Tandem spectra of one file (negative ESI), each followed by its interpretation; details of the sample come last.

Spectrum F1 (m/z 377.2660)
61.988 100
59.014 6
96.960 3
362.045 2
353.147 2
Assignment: Small ions: 59.014 C2H3O2-. Ranked ion formulas (unconfirmed): C18H37N2O6- (score 0.55, explains 63%). Energy setting: 27.5.

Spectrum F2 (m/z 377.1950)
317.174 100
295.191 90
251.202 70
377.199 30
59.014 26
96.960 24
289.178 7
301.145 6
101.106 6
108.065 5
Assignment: Precursor loses C2H4O2 to 317.174. Small ions: 59.014 C2H3O2-. Energy setting: 27.5.

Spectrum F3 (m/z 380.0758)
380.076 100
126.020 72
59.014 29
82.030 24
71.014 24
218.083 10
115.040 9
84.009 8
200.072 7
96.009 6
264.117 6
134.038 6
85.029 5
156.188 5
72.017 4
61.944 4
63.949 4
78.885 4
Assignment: Ranked ion formulas (unconfirmed): C13H19NO10P- (score 0.76, explains 77%). If right, neutral C13H20NO10P, [M-H]-. Under C13H19NO10P-: assigned ions: 218.083 C12H12NO3-, 200.072 C12H10NO2-, 126.020 C5H4NO3-, 115.040 C5H7O3-, 96.009 C4H2NO2-, 85.029 C4H5O2-, 84.009 C3H2NO2-, 82.030 C4H4NO-, 71.014 C3H3O2-, 59.014 C2H3O2-. Energy setting: 27.5.

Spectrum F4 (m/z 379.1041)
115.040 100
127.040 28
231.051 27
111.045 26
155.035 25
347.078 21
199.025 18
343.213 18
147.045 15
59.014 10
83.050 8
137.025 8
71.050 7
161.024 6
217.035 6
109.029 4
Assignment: Ion formula probably C18H19O9-. Energy setting: 27.5.
Peak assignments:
- 347.078: C17H15O8-
- 231.051: C9H11O7-
- 217.035: C8H9O7-
- 199.025: C8H7O6-
- 161.024: C9H5O3-
- 155.035: C7H7O4-
- 147.045: C9H7O2-
- 137.025: C7H5O3-
- 127.040: C6H7O3-
- 115.040: C5H7O3-
- 111.045: C6H7O2-
- 109.029: C6H5O2-
- 83.050: C5H7O-
- 71.050: C4H7O-
- 59.014: C2H3O2-

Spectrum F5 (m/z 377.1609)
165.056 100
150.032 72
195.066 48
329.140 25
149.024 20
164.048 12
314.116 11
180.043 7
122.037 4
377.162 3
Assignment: Tentatively 4,7,9,9'-Tetrahydroxy-3,3'-dimethoxy-8-O-4'-neolignan, COc1cc(C(O)C(CO)Oc2ccc(CCCO)cc2OC)ccc1O (C20H26O7, [M-H]-). Energy setting: 27.5.
Ranked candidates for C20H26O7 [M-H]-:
- 4,7,9,9'-Tetrahydroxy-3,3'-dimethoxy-8-O-4'-neolignan, COc1cc(C(O)C(CO)Oc2ccc(CCCO)cc2OC)ccc1O, p=0.51
- none of these, p=0.49
Peak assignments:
- 377.162: C20H25O7- precursor
- 329.140: C19H21O5-
- 314.116: C18H18O5-•
- 195.066: C10H11O4-
- 165.056: C9H9O3-
- 164.048: C9H8O3-•
- 150.032: C8H6O3-•
- 149.024: C8H5O3-

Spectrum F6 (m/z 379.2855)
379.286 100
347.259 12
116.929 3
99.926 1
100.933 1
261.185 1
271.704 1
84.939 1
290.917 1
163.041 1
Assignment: Ion formula probably C23H39O4-. Energy setting: 27.5.
Ranked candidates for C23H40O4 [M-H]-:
- CCCCC1C(=O)C(C)=C(C)C1(O)CCCCCCCCCCC(=O)OC, p=0.06
- CCCCCCCCCCCCCCCCC1(O)C=CC(=O)C1C(=O)OC, p=0.05
- none of these, p=0.89
Peak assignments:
- 379.286: C23H39O4- precursor
- 347.259: C22H35O3-

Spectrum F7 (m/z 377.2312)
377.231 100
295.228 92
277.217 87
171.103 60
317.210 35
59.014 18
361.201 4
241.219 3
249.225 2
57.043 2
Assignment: Precursor loses C2H4O2 to 317.210. Small ions: 171.103 C9H15O3-, 59.014 C2H3O2-. Energy setting: 27.5.

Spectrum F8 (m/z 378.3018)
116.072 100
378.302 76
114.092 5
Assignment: Tentatively the lipid FA 18:2 amide of valine (C23H41NO3, [M-H]-). Energy setting: 27.5.
Peak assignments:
- 378.302: C23H40NO3- precursor
- 116.072: C5H10NO2-
- 114.092: C6H12NO-

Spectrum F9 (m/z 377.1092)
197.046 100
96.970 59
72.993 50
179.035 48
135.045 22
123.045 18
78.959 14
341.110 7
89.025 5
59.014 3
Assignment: Ion formula probably C15H21O11-. Energy setting: 27.5.
Peak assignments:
- 197.046: C9H9O5-
- 179.035: C9H7O4-
- 135.045: C8H7O2-
- 123.045: C7H7O2-
- 89.025: C3H5O3-
- 72.993: C2HO3-

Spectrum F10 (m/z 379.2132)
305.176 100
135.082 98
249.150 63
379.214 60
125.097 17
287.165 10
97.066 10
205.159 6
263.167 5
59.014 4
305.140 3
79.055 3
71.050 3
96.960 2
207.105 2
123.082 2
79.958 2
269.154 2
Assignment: Ion formula probably C21H31O6-. Energy setting: 27.5.
Peak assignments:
- 379.214: C21H31O6- precursor
- 305.176: C18H25O4-
- 287.165: C18H23O3-
- 249.150: C15H21O3-
- 205.159: C14H21O-
- 135.082: C9H11O-
- 125.097: C8H13O-
- 97.066: C6H9O-

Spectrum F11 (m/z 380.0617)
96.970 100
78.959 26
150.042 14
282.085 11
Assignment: Ion formula probably C10H15N5O9P-. Energy setting: 27.5.
Peak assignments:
- 282.085: C10H12N5O5-
- 150.042: C5H4N5O-
- 96.970: H2O4P-
- 78.959: O3P-

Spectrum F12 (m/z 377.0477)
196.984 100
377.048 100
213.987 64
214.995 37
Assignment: Reads as inorganic or metal-containing ion. Energy setting: 27.5.

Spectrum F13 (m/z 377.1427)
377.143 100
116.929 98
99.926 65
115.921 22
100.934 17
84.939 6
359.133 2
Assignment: Probably not a sample metabolite as such: iron adduct ion, FeC16H32NO3Cl-. Energy setting: 27.5.

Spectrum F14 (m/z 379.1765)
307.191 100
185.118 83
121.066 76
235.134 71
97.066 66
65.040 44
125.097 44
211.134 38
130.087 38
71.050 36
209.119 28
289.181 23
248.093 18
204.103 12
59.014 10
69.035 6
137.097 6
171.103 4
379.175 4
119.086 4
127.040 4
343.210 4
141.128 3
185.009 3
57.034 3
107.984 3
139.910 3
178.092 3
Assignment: Ion formula probably C20H27O7-. Energy setting: 27.5.
Peak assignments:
- 379.175: C20H27O7- precursor
- 307.191: C18H27O4-
- 289.181: C18H25O3-
- 235.134: C14H19O3-
- 211.134: C12H19O3-
- 209.119: C12H17O3-
- 185.118: C10H17O3-
- 171.103: C9H15O3-
- 137.097: C9H13O-
- 125.097: C8H13O-
- 121.066: C8H9O-
- 97.066: C6H9O-
- 71.050: C4H7O-
- 69.035: C4H5O-
- 65.040: C5H5-
- 59.014: C2H3O2-

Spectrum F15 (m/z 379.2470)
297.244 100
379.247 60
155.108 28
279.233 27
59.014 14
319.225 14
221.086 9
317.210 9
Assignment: Small ions: 155.108 C9H15O2-, 59.014 C2H3O2-. Energy setting: 27.5.

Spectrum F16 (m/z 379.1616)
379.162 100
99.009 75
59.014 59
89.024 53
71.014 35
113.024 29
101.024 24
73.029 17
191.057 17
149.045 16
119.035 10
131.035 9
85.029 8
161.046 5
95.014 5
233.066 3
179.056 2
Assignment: Tentatively 3-Methyl-3-butenyl apiosyl-(1->6)-glucoside, C=C(C)CCOC1OC(COC2OCC(O)(CO)C2O)C(O)C(O)C1O or a related isomer (C16H28O10, [M-H]-). Likely class: Fatty Acyls. Energy setting: 27.5.
Peak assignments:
- 379.162: C16H27O10- precursor
- 191.057: C7H11O6-
- 161.046: C6H9O5-
- 149.045: C5H9O5-
- 131.035: C5H7O4-
- 119.035: C4H7O4-
- 113.024: C5H5O3-
- 101.024: C4H5O3-
- 99.009: C4H3O3-
- 95.014: C5H3O2-
- 89.024: C3H5O3-
- 85.029: C4H5O2-
- 73.029: C3H5O2-
- 71.014: C3H3O2-
- 59.014: C2H3O2-

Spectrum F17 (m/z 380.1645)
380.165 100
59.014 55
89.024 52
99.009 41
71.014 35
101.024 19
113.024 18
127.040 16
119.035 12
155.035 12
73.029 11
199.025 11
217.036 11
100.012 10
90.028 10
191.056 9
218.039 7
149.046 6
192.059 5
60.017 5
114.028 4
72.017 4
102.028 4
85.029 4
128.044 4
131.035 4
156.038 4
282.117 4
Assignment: Small ions: 131.035 C5H7O4-, 127.040 C6H7O3-, 113.024 C5H5O3-, 101.024 C4H5O3-, 99.009 C4H3O3-, 89.024 C3H5O3-, 85.029 C4H5O2-, 73.029 C3H5O2-, 71.014 C3H3O2-, 59.014 C2H3O2-. Energy setting: 27.5.

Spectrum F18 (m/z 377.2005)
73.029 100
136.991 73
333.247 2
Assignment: Small ions: 73.029 C3H5O2-. Ranked ion formulas (unconfirmed): C20H30N2O3P- (score 0.15, explains 76%). Energy setting: 27.5.

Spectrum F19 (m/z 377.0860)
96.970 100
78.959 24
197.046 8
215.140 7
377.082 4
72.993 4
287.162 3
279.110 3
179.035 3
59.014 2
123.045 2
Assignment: Ion formula probably C11H22O12P-. Likely class: Organooxygen compounds. Energy setting: 27.5.
Ranked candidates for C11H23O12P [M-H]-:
- alpha-Rhap-(1->4)-ribitol-5-phosphate, CC1OC(OC(COP(=O)(O)O)C(O)C(O)CO)C(O)C(O)C1O, p=0.07
- O=P(O)(O)OCC(O)C(O)C(O)CC1OC(CO)C(O)C(O)C1O (in silico), p=0.03
- none of these, p=0.90
Peak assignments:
- 377.082: C11H22O12P- precursor
- 197.046: C9H9O5-
- 96.970: H2O4P-
- 78.959: O3P-

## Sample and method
Species named by the depositors: Coptis chinensis
Acquired on: Q Exactive
Title: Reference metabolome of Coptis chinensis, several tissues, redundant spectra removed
